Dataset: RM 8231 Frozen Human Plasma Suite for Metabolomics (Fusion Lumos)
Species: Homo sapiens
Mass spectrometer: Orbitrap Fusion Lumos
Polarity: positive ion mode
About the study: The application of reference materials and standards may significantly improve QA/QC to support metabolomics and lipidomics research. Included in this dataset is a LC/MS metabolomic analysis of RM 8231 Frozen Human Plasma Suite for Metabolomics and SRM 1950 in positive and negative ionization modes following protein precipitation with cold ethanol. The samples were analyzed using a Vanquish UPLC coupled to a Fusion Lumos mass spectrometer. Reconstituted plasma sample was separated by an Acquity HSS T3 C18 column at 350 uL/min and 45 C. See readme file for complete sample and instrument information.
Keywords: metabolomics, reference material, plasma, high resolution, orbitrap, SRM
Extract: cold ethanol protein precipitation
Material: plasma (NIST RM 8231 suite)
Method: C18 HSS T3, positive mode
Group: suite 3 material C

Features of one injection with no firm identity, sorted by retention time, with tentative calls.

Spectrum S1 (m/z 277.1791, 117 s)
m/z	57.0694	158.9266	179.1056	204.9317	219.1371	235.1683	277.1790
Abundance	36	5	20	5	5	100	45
assignment	C4H9+	-	C11H15O2+ (loss of C6H10O)	-	C14H19O2+ (loss of C3H6O)	C15H23O2+ (loss of C2H2O)	C17H25O3+ (precursor)
Result: C17H25O3+; most likely C17H24O3 as [M+H]+. No structure assigned.
Structure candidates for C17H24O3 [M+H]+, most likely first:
28% (2,6-ditert-butyl-4-formylphenyl) acetate, CC(=O)Oc1c(C(C)(C)C)cc(C=O)cc1C(C)(C)C
5% (2,4-ditert-butyl-6-formylphenyl) acetate, CC(=O)Oc1c(C=O)cc(C(C)(C)C)cc1C(C)(C)C
3% (3,6-ditert-butyl-2-formylphenyl) acetate, CC(=O)Oc1c(C(C)(C)C)ccc(C(C)(C)C)c1C=O
3% CC(=O)OC=C1C=C(C(C)(C)C)C(=O)C(C(C)(C)C)=C1
61% other

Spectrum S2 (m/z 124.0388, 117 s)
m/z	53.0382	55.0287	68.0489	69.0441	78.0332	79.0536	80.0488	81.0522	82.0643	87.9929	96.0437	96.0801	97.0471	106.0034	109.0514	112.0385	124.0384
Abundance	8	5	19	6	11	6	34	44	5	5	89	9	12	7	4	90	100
assignment	C4H5+ (loss of C2HNO2)	-	C4H6N+ (loss of C2O2)	-	C5H4N+ (loss of CH2O2)	-	C5H6N+ (loss of CO2)	-	-	-	C5H6NO+ (loss of CO)	-	-	-	-	-	C6H6NO2+ (precursor)
Result: C6H6NO2+; most likely C6H5NO2 as [M+H]+. No structure assigned.

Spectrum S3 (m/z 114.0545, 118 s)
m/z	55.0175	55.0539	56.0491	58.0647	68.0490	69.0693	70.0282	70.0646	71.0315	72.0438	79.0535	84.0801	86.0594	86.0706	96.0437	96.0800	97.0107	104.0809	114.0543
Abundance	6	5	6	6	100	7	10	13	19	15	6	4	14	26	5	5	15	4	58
assignment	C3H3O+ (loss of C2H5NO)	C4H7+ (loss of CHNO2)	C3H6N+ (loss of C2H2O2)	C3H8N+ (loss of C2O2)	C4H6N+ (loss of CH2O2)	-	C3H4NO+ (loss of C2H4O)	C4H8N+ (loss of CO2)	-	C3H6NO+ (loss of C2H2O)	-	-	C4H8NO+ (loss of CO)	-	C5H6NO+ (loss of H2O)	-	-	-	C5H8NO2+ (precursor)
Result: C5H8NO2+; most likely C5H7NO2 as [M+H]+. No structure assigned.

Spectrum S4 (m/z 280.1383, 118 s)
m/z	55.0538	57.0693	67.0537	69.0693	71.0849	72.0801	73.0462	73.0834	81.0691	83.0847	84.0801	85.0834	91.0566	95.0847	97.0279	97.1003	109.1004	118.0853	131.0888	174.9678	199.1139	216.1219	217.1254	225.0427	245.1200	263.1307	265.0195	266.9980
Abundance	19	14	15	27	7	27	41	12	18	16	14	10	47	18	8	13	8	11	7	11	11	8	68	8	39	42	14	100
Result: Ion formula C11H22NO7+; adduct and structure open. A better scan would help confirm this. Much of the strong signal is not assigned to this ion.

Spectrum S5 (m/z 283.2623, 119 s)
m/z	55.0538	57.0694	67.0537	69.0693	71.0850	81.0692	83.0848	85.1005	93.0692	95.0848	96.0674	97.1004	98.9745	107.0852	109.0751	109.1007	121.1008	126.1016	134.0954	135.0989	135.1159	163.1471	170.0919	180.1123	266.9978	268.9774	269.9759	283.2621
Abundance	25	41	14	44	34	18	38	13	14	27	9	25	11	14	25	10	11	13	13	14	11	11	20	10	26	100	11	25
assignment	C4H7+	C4H9+	C5H7+	C5H9+	C5H11+	C6H9+	C6H11+	C6H13+ (loss of C12H22O2)	C7H9+ (loss of C11H26O2)	C7H11+ (loss of C11H24O2)	-	C7H13+ (loss of C11H22O2)	-	C8H11+ (loss of C10H24O2)	-	C8H13+ (loss of C10H22O2)	C9H13+ (loss of C9H22O2)	-	-	-	C10H15+ (loss of C8H20O2)	-	-	-	-	-	-	C18H35O2+ (precursor)
Result: Ion formula C18H35O2+; adduct and structure open. Class: Fatty Acyls.

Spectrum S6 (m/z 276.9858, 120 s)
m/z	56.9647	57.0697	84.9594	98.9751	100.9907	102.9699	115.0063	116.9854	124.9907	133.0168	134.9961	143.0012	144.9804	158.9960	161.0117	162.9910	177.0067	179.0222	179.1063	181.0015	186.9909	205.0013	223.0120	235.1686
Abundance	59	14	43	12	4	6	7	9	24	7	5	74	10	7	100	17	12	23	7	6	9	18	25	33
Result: Likely calcium adduct ion: CaC7H9O9+.

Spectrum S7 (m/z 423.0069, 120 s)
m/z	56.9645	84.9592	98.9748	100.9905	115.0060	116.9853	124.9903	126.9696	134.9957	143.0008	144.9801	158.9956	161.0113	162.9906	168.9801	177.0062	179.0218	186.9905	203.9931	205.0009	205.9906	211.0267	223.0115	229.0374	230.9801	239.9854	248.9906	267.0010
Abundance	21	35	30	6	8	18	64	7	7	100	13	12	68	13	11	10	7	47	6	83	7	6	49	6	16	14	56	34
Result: Reads as metal adduct ion.

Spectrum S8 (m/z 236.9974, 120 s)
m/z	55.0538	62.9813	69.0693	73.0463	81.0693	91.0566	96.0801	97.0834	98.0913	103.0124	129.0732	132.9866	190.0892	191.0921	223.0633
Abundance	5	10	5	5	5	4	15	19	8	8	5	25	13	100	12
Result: No confident formula. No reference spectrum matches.

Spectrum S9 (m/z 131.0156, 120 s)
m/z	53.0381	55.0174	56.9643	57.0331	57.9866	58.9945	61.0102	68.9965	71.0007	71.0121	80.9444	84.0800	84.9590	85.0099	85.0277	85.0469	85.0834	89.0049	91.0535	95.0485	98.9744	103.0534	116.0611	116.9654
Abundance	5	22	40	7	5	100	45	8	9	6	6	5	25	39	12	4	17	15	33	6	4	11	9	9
assignment	C4H5+ (loss of CH2O2S)	C3H3O+ (loss of C2H4OS)	-	C3H5O+ (loss of C2H2OS)	-	C2H3S+ (loss of C3H4O2)	C2H5S+ (loss of C3H2O2)	C3HO2+ (loss of C2H6S)	-	C3H3O2+ (loss of C2H4S)	-	-	-	C4H5S+ (loss of CH2O2)	C4H5O2+ (loss of CH2S)	-	-	C3H5OS+ (loss of C2H2O)	-	-	-	-	-	-
Result: Tentative composition C5H7O2S+.

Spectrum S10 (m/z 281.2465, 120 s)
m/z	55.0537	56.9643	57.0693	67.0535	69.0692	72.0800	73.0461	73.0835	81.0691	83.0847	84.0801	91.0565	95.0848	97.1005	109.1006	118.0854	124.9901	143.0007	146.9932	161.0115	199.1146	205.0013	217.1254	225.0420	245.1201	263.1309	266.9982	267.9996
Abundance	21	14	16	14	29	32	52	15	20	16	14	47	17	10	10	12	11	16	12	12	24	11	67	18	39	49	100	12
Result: By mass alone: 109.1006 C8H13+, 97.1005 C7H13+, 95.0848 C7H11+, 83.0847 C6H11+, 81.0691 C6H9+, 72.0800 C4H10N+, 69.0692 C5H9+, 67.0535 C5H7+, 57.0693 C4H9+, 55.0537 C4H7+. No confident formula. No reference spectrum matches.

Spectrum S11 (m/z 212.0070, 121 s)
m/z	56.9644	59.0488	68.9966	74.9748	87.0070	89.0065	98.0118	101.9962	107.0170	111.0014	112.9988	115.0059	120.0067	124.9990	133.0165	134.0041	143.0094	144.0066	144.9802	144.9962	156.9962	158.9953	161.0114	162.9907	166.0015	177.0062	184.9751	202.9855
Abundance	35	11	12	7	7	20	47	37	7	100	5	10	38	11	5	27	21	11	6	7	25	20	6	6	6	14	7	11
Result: No confident formula. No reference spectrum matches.

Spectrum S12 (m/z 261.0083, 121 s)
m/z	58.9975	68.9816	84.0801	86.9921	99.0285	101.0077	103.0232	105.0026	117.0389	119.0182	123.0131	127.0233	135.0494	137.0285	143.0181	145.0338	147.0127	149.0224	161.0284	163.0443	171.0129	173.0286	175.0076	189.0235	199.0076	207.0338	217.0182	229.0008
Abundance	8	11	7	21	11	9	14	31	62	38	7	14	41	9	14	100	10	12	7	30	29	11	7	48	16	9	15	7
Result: Neutral losses: CO2 to 217.0182. No confident formula. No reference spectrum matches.

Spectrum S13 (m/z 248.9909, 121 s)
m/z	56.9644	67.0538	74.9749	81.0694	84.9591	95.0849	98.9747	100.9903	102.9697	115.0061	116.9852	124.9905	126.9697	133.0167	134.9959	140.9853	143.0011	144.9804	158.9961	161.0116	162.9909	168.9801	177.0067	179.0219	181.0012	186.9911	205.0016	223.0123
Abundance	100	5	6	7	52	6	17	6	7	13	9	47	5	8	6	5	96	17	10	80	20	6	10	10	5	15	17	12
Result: Likely calcium adduct ion: CaC6H9O8+.

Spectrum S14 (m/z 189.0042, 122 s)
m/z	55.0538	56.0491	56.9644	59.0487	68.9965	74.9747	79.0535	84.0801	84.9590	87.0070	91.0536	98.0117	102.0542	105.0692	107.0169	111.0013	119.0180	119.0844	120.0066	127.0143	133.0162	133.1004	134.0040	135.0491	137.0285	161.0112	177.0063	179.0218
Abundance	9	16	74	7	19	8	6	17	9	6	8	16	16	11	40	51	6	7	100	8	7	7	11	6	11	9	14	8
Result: By mass alone: 87.0070 C3H3O3+, 56.0491 C3H6N+. No confident formula. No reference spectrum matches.

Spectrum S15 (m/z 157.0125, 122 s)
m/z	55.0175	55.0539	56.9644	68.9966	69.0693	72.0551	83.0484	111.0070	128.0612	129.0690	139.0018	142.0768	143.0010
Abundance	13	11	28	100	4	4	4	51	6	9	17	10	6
assignment	C3H3O+ (loss of C3H2O4)	-	-	C3HO2+ (loss of C3H4O3)	-	-	-	C5H3O3+ (loss of CH2O2)	-	-	-	-	-
Result: C6H5O5+; most likely C6H4O5 as [M+H]+. No structure assigned.
Structure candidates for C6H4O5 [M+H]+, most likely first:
10% 4-hydroxy-6-oxopyran-2-carboxylic acid, O=C(O)c1cc(O)cc(=O)o1
7% 2-hydroxy-6-oxopyran-4-carboxylic acid, O=C(O)c1cc(O)oc(=O)c1
4% 4-hydroxy-6-oxopyran-3-carboxylic acid, O=C(O)c1coc(=O)cc1O
79% other
